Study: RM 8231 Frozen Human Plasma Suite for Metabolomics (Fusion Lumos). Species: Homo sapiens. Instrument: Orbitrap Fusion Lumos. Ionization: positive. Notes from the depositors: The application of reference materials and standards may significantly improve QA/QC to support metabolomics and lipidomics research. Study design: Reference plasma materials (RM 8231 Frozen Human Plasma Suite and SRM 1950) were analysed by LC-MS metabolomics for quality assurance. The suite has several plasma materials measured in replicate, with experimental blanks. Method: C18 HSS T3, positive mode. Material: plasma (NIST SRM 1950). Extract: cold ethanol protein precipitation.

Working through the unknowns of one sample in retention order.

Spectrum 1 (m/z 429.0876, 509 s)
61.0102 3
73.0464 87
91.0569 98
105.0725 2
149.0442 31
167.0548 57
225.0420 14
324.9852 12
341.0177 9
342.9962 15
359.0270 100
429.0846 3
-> Reads as siloxane background ion. (p = 0.95)

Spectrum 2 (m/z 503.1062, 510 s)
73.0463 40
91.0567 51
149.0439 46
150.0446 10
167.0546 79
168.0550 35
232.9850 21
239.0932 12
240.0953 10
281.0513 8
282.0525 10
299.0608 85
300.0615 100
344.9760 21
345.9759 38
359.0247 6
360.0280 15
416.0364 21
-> Reads as siloxane background ion. (p = 0.95)

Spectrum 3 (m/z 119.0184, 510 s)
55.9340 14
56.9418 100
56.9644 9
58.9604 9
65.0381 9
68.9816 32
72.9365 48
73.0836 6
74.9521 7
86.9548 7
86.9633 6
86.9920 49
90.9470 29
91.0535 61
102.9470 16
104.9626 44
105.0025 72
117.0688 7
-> Reads as inorganic or metal-containing ion. (p = 0.80)

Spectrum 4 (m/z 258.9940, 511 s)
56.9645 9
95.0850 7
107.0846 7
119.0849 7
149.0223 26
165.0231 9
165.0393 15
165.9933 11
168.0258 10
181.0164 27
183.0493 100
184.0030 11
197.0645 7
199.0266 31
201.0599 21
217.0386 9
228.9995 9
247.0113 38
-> Reads as metal adduct ion. A better scan would help confirm this. (p = 0.84)

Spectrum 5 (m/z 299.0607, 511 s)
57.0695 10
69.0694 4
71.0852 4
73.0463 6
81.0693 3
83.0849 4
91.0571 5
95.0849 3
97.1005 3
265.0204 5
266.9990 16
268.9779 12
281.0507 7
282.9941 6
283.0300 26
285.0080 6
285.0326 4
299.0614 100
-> By mass alone: 83.0849 C6H11+, 71.0852 C5H11+, 57.0695 C4H9+.

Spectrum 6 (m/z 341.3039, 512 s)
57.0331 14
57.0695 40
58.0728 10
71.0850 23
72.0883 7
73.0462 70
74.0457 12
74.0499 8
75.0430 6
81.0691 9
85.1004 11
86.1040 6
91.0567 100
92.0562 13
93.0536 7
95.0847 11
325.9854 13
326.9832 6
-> The ion is C21H41O3+. A better scan would help confirm this. Some main peaks are unassigned, so the spectrum may be mixed.

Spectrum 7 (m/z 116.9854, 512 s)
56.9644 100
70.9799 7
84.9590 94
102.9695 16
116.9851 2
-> Reads as inorganic or metal-containing ion. (p = 0.80)

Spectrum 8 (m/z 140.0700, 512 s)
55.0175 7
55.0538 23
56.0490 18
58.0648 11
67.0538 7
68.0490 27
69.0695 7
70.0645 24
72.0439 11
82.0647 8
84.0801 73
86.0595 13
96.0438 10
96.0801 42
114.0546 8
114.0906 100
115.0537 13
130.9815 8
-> The ion is C7H10NO2+. (p = 1.00)
